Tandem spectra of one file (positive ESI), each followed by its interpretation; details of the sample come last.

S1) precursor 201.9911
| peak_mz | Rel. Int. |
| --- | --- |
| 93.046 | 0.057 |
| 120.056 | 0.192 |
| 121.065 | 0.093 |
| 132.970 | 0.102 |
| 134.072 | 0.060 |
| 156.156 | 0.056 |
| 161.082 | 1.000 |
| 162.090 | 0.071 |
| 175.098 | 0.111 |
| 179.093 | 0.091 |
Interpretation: No annotation. Retention 180 s.

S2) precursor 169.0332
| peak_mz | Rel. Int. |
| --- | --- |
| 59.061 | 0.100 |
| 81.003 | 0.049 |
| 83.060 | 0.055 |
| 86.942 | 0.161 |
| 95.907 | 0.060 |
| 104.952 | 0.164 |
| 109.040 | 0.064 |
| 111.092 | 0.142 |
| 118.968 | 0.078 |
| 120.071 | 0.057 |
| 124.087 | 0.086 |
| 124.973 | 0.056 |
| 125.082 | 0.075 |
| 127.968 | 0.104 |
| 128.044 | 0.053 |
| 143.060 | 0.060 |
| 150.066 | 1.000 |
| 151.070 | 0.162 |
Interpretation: Unassigned. Retention 260 s.

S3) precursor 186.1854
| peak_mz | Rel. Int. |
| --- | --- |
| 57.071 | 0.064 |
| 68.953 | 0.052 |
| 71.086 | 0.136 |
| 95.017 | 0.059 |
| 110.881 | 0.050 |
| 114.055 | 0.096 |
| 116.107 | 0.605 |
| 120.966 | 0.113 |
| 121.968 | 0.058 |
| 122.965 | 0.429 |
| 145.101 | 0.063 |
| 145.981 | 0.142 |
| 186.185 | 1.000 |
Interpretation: Ion C11H24NO+, likely [M+H]+ of C11H23NO; structure open. Retention 149 s.

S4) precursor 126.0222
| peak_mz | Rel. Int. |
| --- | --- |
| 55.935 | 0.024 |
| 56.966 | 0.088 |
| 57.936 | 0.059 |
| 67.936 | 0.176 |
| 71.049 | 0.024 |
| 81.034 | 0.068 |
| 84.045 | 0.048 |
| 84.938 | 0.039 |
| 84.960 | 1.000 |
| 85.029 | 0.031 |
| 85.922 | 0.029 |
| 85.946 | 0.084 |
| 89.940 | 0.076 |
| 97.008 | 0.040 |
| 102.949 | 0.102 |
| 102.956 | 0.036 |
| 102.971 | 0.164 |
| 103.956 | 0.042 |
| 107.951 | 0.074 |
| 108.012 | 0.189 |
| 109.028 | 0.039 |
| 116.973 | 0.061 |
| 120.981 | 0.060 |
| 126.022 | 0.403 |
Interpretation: Taurine, NCCS(=O)(=O)O; C2H7NO3S, [M+H]+. No standard was run. Some main peaks are unassigned, so the spectrum may be mixed. Retention 17 s.

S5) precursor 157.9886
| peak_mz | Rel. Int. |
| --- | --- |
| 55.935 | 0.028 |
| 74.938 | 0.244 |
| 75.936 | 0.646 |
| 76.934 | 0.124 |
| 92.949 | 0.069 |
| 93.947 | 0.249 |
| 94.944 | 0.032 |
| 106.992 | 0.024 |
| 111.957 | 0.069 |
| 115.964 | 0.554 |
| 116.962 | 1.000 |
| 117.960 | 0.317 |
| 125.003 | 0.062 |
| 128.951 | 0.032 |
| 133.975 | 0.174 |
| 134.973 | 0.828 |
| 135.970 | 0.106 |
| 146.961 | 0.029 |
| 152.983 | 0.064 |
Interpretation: Likely inorganic or metal-containing ion. Confidence 0.80. Retention 15 s.

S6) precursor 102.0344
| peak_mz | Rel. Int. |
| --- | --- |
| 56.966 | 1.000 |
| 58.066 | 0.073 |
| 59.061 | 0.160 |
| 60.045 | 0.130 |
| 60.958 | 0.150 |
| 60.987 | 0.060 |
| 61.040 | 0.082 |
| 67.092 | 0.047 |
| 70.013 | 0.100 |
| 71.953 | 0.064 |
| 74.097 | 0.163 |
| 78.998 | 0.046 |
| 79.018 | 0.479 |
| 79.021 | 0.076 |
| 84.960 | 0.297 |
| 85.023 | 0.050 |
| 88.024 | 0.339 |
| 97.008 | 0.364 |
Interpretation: No annotation. Retention 120 s.

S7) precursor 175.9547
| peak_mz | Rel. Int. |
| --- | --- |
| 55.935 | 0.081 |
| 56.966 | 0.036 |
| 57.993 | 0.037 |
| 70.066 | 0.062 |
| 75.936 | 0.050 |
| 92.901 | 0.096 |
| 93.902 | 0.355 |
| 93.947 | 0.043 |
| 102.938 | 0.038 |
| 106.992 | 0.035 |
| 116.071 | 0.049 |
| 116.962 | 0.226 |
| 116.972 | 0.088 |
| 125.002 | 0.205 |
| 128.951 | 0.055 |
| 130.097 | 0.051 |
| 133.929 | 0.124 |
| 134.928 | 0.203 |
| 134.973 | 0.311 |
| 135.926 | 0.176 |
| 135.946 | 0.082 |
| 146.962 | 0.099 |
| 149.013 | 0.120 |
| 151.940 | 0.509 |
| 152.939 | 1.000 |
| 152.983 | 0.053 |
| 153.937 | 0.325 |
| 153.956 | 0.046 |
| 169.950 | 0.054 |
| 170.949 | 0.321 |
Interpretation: Likely inorganic or metal-containing ion. Confidence 0.80. Retention 14 s.

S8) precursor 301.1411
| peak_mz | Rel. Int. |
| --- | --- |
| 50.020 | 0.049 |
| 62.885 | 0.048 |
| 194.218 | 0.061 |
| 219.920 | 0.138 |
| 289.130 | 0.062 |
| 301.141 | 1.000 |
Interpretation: Best ion formula, uncertain: C16H22NaO4+. Retention 157 s.

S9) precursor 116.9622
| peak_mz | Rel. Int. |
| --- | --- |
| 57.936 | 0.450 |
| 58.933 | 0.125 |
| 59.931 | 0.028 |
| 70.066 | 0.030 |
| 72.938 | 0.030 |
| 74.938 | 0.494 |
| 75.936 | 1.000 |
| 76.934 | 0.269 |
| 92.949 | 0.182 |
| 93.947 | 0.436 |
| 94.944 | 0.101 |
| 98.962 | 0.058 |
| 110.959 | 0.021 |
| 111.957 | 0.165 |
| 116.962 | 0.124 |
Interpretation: Likely inorganic or metal-containing ion. Confidence 0.80. Retention 15 s.

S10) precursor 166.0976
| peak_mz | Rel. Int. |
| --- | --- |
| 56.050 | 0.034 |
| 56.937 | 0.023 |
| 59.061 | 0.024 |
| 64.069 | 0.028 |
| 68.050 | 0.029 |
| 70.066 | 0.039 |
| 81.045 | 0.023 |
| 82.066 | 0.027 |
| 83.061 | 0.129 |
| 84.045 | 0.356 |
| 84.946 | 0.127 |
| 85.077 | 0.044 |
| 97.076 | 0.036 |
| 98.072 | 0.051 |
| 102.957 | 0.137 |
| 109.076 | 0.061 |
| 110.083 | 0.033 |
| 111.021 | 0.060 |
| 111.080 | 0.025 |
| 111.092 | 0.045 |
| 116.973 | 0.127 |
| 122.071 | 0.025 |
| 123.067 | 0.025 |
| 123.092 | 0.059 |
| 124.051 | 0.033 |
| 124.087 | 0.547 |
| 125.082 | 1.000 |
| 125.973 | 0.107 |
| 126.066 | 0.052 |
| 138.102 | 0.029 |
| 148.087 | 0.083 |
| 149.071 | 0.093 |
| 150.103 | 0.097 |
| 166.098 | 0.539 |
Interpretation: Ion C8H12N3O+, likely [M+H]+ of C8H11N3O; structure open. Retention 189 s.

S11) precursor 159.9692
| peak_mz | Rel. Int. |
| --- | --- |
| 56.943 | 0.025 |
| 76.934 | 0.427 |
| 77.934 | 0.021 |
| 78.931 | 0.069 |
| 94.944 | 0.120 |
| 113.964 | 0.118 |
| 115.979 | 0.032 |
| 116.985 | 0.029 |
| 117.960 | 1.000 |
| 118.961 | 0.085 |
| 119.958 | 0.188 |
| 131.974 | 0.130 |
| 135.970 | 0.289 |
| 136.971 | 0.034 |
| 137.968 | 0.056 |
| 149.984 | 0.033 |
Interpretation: Likely inorganic or metal-containing ion. Confidence 0.80. Retention 136 s.

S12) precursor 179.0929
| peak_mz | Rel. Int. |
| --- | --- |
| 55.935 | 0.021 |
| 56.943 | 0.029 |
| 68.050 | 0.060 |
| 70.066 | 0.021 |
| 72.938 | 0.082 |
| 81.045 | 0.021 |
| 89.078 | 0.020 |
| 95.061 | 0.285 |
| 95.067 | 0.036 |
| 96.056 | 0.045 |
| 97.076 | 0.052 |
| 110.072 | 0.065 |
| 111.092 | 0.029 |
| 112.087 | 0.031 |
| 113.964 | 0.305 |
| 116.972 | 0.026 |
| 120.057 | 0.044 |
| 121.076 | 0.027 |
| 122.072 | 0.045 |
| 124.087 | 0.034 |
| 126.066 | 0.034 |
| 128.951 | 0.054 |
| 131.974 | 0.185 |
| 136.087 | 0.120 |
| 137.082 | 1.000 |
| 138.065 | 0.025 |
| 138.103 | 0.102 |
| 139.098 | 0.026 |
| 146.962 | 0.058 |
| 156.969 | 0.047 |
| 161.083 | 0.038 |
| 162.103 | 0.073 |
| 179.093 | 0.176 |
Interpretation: Best ion formula, uncertain: C8H11N4O+. Confidence 0.78. Retention 210 s.
Annotated peaks: 68.050: C4H6N+ | 95.061: C5H7N2+ loss of C3H4N2O | 96.056: C4H6N3+ loss of C4H5NO | 97.076: C5H9N2+ loss of C3H2N2O | 110.072: C5H8N3+ loss of C3H3NO | 120.057: C6H6N3+ loss of C2H5NO | 122.072: C6H8N3+ loss of C2H3NO | 136.087: C7H10N3+ loss of HNCO | 137.082: C6H9N4+ loss of C2H2O | 179.093: C8H11N4O+ (precursor)

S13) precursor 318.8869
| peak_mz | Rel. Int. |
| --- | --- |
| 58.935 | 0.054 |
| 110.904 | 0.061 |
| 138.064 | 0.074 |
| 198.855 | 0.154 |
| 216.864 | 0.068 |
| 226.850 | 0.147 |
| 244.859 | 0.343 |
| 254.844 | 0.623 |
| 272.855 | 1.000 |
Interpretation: Likely inorganic or metal-containing ion. Confidence 0.80. Retention 133 s.

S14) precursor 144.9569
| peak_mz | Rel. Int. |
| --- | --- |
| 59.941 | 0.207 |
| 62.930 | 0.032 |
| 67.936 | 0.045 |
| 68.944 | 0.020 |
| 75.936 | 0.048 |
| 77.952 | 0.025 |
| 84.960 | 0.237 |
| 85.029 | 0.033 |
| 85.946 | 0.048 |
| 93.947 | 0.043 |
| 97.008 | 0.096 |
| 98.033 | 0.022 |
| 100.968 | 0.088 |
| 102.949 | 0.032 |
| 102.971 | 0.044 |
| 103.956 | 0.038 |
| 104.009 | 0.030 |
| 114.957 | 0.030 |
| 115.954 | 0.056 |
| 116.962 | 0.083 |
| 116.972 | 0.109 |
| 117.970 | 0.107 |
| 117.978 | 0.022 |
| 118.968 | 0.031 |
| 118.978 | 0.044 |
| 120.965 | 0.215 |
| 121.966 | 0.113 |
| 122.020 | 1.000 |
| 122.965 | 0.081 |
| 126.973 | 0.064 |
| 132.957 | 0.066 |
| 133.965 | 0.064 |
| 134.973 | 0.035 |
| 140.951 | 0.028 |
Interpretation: Likely inorganic or metal-containing ion. Confidence 0.80. Retention 15 s.

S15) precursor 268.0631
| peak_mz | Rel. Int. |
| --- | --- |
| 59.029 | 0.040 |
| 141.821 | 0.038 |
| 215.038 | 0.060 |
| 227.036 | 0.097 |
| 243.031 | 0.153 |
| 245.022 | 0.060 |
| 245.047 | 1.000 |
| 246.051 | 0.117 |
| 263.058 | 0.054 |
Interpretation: Likely iron adduct ion: FeC11H18NO3+. Confidence 0.57. Retention 129 s.

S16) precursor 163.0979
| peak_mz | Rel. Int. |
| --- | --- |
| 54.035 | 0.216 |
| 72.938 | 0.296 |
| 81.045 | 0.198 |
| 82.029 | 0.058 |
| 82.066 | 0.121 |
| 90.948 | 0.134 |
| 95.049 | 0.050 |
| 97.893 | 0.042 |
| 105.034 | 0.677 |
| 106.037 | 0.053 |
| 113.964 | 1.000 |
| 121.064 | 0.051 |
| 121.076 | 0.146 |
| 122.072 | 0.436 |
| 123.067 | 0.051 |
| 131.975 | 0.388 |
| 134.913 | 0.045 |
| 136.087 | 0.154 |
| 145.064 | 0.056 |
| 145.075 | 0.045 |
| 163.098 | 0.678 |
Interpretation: Best ion formula, uncertain: C8H11N4+. Some main peaks are unassigned, so the spectrum may be mixed. Retention 163 s.

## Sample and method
Instrument: Q Exactive
This injection: method: C18 RP UHPLC, Q Exactive, positive mode; run type: blank
Title: Lab Serum Samples 11122019
